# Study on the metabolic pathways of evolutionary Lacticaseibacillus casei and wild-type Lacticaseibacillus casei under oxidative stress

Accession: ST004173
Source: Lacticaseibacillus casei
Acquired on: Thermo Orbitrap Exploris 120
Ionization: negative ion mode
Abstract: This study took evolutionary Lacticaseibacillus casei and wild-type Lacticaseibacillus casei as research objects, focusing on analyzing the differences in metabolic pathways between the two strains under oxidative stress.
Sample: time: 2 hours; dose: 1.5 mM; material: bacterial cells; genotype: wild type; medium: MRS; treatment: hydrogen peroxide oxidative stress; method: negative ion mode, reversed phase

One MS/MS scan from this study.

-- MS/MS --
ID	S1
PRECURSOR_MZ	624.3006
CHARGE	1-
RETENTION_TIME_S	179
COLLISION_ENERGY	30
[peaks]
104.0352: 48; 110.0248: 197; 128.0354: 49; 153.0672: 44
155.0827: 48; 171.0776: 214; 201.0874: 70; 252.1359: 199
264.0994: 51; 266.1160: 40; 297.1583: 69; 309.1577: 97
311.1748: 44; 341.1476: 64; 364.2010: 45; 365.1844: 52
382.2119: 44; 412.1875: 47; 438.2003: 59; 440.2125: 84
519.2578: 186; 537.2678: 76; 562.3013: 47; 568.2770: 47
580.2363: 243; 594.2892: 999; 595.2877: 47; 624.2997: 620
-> Precursor loses CH2O to 594.2892. Likely formula C27H43N7O10 ([M-H]-, ion C27H42N7O10-). A better scan would help confirm this. Estimated probability 0.77.
